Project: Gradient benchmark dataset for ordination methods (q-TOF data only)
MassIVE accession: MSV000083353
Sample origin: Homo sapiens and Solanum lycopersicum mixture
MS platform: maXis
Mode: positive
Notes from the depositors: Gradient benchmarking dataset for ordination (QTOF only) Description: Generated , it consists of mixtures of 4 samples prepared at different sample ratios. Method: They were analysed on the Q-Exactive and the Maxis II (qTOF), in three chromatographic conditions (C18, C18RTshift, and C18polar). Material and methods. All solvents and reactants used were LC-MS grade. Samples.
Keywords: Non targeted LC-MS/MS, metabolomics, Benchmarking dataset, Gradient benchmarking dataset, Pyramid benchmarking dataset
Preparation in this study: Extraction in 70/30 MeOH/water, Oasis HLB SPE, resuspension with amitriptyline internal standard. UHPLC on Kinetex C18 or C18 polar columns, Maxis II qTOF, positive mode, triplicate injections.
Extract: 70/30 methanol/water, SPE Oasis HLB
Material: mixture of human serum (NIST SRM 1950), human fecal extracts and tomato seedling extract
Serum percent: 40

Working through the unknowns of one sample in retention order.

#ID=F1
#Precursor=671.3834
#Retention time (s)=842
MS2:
184.0734 <17> [C6H15ClNO3+]
195.0989 <5>
286.0287 <14>
308.2936 <100> [C20H38NO+]
309.2975 <19>
318.0501 <17>
364.0967 <8>
669.4658 <7>
671.3813 <8> [C38H56ClN2O6+ (precursor)]
ID: Ion formula probably C38H56ClN2O6+. Confidence 0.57.
Candidates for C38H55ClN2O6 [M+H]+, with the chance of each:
CCCCCCCCC=CCCCCCCCC(=O)NCCOCc1nc(C)c(C(=O)OC)c(-c2ccccc2Cl)c1C(=O)OCC (in silico) (0.21)
none of these (0.79)

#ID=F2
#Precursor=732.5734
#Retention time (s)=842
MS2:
137.0614 <5>
158.0824 <6>
161.1315 <9> [C12H17+]
165.0897 <5>
184.0751 <16> [C12H10NO+]
189.1241 <5>
201.1628 <6> [C15H21+]
203.1808 <6>
207.1358 <5>
210.1102 <6>
213.1632 <5> [C16H21+]
215.1793 <8> [C16H23+]
229.1613 <9>
241.1946 <5> [C18H25+]
278.1730 <12>
304.1931 <6>
321.2580 <14> [C24H33+]
339.2677 <16> [C24H35O+]
340.2801 <7>
414.2984 <100> [C26H40NO3+]
415.3007 <24>
713.4908 <5>
ID: Likely formula C44H77NO7 ([M+H]+, ion C44H78NO7+). Confidence 0.82.
Candidates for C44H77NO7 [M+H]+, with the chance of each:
CCCCCCC(O)CCCCCCCCCCC(=O)OC1CCC2(C)C(CCC3C2CC(O)C2(C)C(C(C)CCC(=O)NCC(=O)O)CCC32)C1 (in silico) (0.16)
none of these (0.84)

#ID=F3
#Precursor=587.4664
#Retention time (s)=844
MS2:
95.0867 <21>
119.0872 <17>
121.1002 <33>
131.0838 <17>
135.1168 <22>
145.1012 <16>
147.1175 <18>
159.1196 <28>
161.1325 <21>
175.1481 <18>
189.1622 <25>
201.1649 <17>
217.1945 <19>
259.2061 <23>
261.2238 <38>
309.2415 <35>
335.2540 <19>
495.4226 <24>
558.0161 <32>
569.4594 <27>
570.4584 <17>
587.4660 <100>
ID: Ion formula probably C37H63O5+. A better scan would help confirm this.

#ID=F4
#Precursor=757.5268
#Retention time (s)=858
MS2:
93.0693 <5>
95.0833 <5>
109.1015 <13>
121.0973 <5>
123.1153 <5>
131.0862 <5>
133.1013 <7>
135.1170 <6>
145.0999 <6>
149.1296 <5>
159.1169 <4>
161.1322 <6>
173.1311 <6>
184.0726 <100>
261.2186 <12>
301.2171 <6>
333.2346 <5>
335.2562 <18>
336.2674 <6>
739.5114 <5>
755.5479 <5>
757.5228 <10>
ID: Fragments with one fitting formula: 161.1322 C12H17+, 135.1170 C10H15+, 133.1013 C10H13+, 121.0973 C4H13N2O2+, 109.1015 C8H13+. No confident formula. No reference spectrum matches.

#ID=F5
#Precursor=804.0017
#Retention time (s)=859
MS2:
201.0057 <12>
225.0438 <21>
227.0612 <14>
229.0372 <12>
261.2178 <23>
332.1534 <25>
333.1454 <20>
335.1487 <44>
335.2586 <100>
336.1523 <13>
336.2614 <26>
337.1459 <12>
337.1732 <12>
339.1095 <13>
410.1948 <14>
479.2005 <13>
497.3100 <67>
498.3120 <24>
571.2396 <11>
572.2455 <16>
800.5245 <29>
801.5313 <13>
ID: No confident formula. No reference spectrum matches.

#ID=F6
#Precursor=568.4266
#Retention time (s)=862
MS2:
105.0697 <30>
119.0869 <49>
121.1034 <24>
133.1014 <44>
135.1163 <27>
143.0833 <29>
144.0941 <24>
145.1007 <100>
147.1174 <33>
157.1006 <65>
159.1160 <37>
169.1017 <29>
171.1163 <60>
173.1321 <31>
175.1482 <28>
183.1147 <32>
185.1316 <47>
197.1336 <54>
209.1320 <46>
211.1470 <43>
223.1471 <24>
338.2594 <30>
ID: Ion formula probably C40H55O2+. The selected precursor is its M+1 isotope peak. Confidence 0.77.

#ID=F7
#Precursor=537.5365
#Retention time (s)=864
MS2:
256.2632 <11> [C16H34NO+]
281.2917 <11>
282.2791 <100> [C18H36NO+]
283.2836 <29>
299.3054 <13> [C18H39N2O+]
311.2936 <9> [C20H39O2+]
ID: Tentatively N-[2-(hexadecanoylamino)ethyl]hexadecanamide, CCCCCCCCCCCCCCCC(=O)NCCNC(=O)CCCCCCCCCCCCCCC or a related isomer (C34H68N2O2, [M+H]+). Confidence 0.50.
Candidates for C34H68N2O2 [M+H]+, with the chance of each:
N-[2-(hexadecanoylamino)ethyl]hexadecanamide, CCCCCCCCCCCCCCCC(=O)NCCNC(=O)CCCCCCCCCCCCCCC (0.39)
none of these (0.61)

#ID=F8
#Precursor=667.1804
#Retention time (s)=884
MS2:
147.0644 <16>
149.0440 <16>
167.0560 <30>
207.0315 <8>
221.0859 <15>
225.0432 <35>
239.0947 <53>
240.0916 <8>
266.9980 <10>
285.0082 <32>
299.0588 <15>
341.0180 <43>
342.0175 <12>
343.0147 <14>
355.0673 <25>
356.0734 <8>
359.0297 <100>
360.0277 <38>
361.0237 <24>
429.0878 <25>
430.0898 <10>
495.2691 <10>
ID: Reads as siloxane background ion. Confidence 0.95.

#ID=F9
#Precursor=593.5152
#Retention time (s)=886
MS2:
93.0713 <6>
95.0853 <8> [C7H11+]
97.1005 <5> [C7H13+]
109.1016 <16> [C8H13+]
123.1175 <7> [C9H15+]
137.1339 <6>
149.1288 <8>
161.1302 <13>
175.1472 <10> [C13H19+]
239.2357 <8> [C16H31O+]
245.2216 <7>
257.2555 <6>
263.2352 <14>
309.3249 <14>
310.3089 <28>
311.3174 <6>
313.2730 <100> [C19H37O3+]
314.2803 <19>
327.3392 <7>
337.2725 <65> [C21H37O3+]
338.2747 <14>
575.5099 <10>
ID: Likely formula C37H68O5 ([M+H]+, ion C37H69O5+). A better scan would help confirm this. Confidence 0.91.

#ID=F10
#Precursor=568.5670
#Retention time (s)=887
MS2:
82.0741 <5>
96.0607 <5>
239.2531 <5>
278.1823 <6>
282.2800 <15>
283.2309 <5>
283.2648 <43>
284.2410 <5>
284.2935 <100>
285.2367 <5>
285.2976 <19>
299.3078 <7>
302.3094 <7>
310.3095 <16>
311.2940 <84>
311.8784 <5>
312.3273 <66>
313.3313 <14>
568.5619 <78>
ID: Ranked ion formulas (unconfirmed): C36H74NO3+ (60% of fragment height). Top candidate: [M+H]+ of C36H73NO3. Assuming C36H74NO3+: fragments: 312.3273 C20H42NO+, 311.2940 C20H39O2+, 310.3095 C20H40NO+, 284.2935 C18H38NO+, 283.2648 C18H35O2+, 282.2800 C18H36NO+. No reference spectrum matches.

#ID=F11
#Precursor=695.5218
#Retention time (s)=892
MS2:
109.0726 <2>
312.2829 <3> [C23H36+•]
323.2548 <2> [C18H36NaO3+]
395.2543 <5> [C24H36NaO3+]
397.2684 <3>
401.2665 <7>
415.2495 <3> [C25H35O5+]
693.5056 <3>
695.5229 <100> [C42H72NaO6+ (precursor)]
ID: Likely formula C42H72O6 ([M+Na]+, ion C42H72NaO6+). Another ion of the same compound would help confirm this. Confidence 0.90.

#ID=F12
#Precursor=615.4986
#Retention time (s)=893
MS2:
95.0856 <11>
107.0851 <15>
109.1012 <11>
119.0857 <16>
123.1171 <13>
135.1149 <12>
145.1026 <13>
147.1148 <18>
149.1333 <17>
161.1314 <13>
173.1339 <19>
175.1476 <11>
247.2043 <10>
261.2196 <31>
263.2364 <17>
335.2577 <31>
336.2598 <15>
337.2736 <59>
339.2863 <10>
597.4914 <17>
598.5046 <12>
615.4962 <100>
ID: Ion formula probably C39H67O5+.

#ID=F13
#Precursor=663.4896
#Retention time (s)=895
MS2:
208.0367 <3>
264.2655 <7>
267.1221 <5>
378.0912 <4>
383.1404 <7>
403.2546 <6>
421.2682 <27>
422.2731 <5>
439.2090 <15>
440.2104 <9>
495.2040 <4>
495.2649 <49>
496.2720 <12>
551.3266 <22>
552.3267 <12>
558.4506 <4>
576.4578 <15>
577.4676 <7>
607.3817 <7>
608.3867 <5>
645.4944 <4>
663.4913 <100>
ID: Ion formula probably C36H68N2NaO7+.

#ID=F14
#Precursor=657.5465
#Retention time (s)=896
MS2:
111.0815 <5>
121.1004 <6> [C9H13+]
147.1143 <5>
149.1328 <10> [C11H17+]
153.1260 <6>
161.1309 <6>
163.1448 <6>
167.1421 <7> [C11H19O+]
175.1464 <6>
195.1414 <6>
201.1572 <10>
215.1768 <7>
235.1698 <8> [C15H23O2+]
237.2140 <5>
243.2101 <9> [C18H27+]
247.1723 <13>
247.2410 <10> [C18H31+]
265.2533 <6> [C18H33O+]
339.2662 <6> [C24H35O+]
357.2793 <100> [C24H37O2+]
358.2838 <22>
359.2570 <7> [C23H35O3+]
ID: Likely formula C42H72O5 ([M+H]+, ion C42H73O5+). Confidence 0.77.
Candidates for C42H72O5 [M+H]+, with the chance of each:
CCCCCCCCC=CCCCCCCCC(=O)OC1CCC2(C)C(CCC3C2CC(O)C2(C)C(C(C)CCC(=O)O)CCC32)C1 (0.30)
CCCCCCCCC=CCCCCCCCC(=O)OC1CCC2(C)C(C1)CC(O)C1C2CCC2(C)C(C(C)CCC(=O)O)CCC12 (in silico) (0.07)
none of these (0.63)

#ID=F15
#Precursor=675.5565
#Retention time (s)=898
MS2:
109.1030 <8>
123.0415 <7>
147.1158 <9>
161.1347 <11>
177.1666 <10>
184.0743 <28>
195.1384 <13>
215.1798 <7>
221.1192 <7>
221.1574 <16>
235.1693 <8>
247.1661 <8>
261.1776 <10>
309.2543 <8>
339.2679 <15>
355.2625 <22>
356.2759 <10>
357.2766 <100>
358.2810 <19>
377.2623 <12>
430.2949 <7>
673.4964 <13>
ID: Ion formula probably C42H75O6+. A better scan would help confirm this.

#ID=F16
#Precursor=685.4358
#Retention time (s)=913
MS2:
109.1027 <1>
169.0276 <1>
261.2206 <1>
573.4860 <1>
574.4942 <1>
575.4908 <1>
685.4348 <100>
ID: Ion formula C42H63NaO4P+; adduct and structure open. Another ion of the same compound would help confirm this.

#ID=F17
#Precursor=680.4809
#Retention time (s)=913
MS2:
120.0448 <10>
189.1643 <7> [C14H21+ (piece *c1ccc(C(C)(C)C)cc1C(C)(C)C)]
383.1386 <9> [C22H24O4P+]
406.3465 <8>
439.1556 <7>
439.2033 <18> [C26H32O4P+]
495.2614 <77>
496.2709 <27> [C30H41O4P+•]
527.3945 <6>
528.3951 <6>
551.3271 <100> [C34H48O4P+]
552.2894 <8>
552.3342 <28> [C34H49O4P+•]
553.3320 <11>
607.3937 <90> [C38H56O4P+ (C4H11N lost)]
608.3962 <41>
609.3933 <7>
663.3920 <6>
663.4540 <29> [C42H64O4P+ (NH3 lost)]
664.4665 <12>
665.4681 <6>
678.5346 <7>
ID: Likely Tris(2,4-di-tert-butylphenyl)phosphate, CC(C)(C)c1ccc(OP(=O)(Oc2ccc(C(C)(C)C)cc2C(C)(C)C)Oc2ccc(C(C)(C)C)cc2C(C)(C)C)c(C(C)(C)C)c1 (C42H63O4P, [M+NH4]+). Confidence 0.79.
Candidates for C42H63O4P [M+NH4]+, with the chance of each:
Tris(2,4-di-tert-butylphenyl)phosphate, CC(C)(C)c1ccc(OP(=O)(Oc2ccc(C(C)(C)C)cc2C(C)(C)C)Oc2ccc(C(C)(C)C)cc2C(C)(C)C)c(C(C)(C)C)c1 (0.79)
none of these (0.21)

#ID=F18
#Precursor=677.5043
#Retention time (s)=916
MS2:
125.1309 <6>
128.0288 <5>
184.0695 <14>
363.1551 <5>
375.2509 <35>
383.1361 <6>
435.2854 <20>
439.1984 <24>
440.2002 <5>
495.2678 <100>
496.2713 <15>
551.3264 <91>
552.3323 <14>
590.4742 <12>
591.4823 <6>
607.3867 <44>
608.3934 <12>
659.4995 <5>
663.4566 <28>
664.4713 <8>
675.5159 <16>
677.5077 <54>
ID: Ion formula probably C37H70N2NaO7+. Another ion of the same compound would help confirm this. Some main peaks are unassigned, so the spectrum may be mixed.

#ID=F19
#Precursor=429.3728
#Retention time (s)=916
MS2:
121.1027 <4>
137.0973 <6>
149.0952 <9> [C10H13O+]
163.1121 <12> [C11H15O+]
165.0908 <100> [C10H13O2+]
166.0958 <11>
173.1317 <5> [C13H17+]
175.1107 <8>
177.0925 <21>
177.1268 <7> [C12H17O+]
179.1052 <5>
187.1110 <8> [C13H15O+]
191.1066 <22> [C12H15O2+]
192.1097 <5>
201.1290 <5>
204.1170 <5>
205.1215 <23> [C13H17O2+]
215.1416 <5>
219.1414 <8>
233.1551 <6>
429.3758 <8> [C29H49O2+ (precursor)]
ID: Likely formula C29H48O2 ([M+H]+, ion C29H49O2+). Confidence 0.72.
Candidates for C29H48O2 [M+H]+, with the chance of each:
C=C(C)CCCC(C)CCCC(C)CCCC1(C)CCc2c(C)c(O)c(C)c(C)c2O1 (0.30)
C=C(C)C(CCC(C)CCCC(C)C)CCC1(C)CCc2c(C)c(O)c(C)c(C)c2O1 (0.03)
none of these (0.67)

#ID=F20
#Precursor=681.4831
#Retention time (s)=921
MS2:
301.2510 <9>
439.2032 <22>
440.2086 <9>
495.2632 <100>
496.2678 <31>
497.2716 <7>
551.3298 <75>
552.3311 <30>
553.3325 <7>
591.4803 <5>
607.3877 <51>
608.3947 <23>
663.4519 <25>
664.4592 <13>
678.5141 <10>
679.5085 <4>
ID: Likely Tris(2,4-di-tert-butylphenyl)phosphate, CC(C)(C)c1ccc(OP(=O)(Oc2ccc(C(C)(C)C)cc2C(C)(C)C)Oc2ccc(C(C)(C)C)cc2C(C)(C)C)c(C(C)(C)C)c1 (C42H63O4P, [M+NH4]+). The selected precursor is its M+1 isotope peak. Confidence 0.73.

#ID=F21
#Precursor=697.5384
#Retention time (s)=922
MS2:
95.0876 <4>
109.1047 <3>
117.0764 <4>
135.1162 <4> [C10H15+]
253.0742 <4>
283.2448 <6>
299.2373 <6> [C21H31O+]
301.2533 <10> [C21H33O+]
302.2556 <7>
323.2483 <16>
324.2757 <5>
401.2242 <8>
401.2686 <48> [C25H37O4+]
416.3088 <3>
607.3871 <5>
663.4587 <4>
697.5359 <100> [C42H74NaO6+ (precursor)]
ID: Likely formula C42H74O6 ([M+Na]+, ion C42H74NaO6+). Another ion of the same compound would help confirm this. Confidence 0.83.

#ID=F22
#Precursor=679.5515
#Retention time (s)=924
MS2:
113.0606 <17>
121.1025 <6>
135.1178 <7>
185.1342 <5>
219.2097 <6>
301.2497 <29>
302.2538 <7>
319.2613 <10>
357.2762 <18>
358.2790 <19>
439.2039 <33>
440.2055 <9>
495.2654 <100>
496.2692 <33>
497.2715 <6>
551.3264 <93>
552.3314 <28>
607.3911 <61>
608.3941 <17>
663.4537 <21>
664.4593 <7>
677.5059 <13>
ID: Fragments with one fitting formula: 135.1178 C10H15+, 113.0606 C6H9O2+. No confident formula. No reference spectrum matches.
